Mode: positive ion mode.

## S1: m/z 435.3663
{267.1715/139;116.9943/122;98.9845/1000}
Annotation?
Best ion formula, uncertain: C24H51O6+. Possibly formed in the source. Much of the strong signal is not assigned to this ion. Eluted at 558 s.

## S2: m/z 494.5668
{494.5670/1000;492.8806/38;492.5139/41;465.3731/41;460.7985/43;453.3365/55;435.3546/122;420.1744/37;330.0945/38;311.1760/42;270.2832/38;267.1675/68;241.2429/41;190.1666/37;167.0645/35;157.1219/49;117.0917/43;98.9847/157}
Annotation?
Best ion formula, uncertain: C34H72N+. A better scan would help confirm this. Eluted at 546 s.

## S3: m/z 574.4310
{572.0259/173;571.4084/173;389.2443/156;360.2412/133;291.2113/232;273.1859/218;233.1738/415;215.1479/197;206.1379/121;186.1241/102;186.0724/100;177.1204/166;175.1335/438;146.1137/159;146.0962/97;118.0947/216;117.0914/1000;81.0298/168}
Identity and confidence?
Fragment formulas: 291.2113 C22H27+, 273.1859 C18H25O2+, 233.1738 C12H25O4+, 206.1379 C9H20NO4+, 175.1335 C9H19O3+, 117.0914 C6H13O2+. Best ion formula, uncertain: C31H60NO8+. Eluted at 544 s.

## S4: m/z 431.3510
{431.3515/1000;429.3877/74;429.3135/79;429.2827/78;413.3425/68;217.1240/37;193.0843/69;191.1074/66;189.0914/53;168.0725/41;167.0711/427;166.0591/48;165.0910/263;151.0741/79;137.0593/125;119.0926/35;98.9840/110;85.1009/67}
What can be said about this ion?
Fragments: 193.0843 C11H13O3+, 165.0910 C10H13O2+, 151.0741 C9H11O2+, 137.0593 C8H9O2+. Composition C28H47O3+; not identified further. Eluted at 550 s.

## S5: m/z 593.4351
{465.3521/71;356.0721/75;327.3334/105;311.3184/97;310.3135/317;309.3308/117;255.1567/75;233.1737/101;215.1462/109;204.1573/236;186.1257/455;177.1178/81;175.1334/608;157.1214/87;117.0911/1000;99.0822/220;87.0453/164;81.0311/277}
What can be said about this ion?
A weak lead: HexCer 24:1;O3, C30H57NO9, [M+NH4]+. A better scan would help confirm this. Eluted at 551 s.

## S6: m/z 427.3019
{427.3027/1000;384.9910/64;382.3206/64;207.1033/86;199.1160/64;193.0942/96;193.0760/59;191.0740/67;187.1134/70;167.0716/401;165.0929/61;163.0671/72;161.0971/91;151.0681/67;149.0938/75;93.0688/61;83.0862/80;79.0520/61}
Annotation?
Best ion formula, uncertain: C22H44NaO6+. A better scan would help confirm this. Eluted at 553 s.

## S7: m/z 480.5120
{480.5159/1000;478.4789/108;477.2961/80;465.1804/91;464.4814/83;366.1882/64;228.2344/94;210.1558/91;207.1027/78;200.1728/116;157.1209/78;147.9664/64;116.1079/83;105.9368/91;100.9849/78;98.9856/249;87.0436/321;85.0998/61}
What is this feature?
Best ion formula, uncertain: C32H66NO+. A better scan would help confirm this. Eluted at 555 s.

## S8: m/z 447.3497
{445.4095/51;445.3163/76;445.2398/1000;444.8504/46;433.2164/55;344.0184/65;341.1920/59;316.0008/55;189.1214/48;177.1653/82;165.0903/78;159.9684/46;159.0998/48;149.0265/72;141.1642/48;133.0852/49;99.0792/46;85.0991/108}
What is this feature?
Best ion formula, uncertain: C28H47O4+. A better scan would help confirm this. Much of the strong signal is not assigned to this ion. Eluted at 554 s.

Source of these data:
Instrument: maXis
Study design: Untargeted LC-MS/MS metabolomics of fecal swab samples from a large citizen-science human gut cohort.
Run type: blank
Study: AmericanGut3K dataset
Accession: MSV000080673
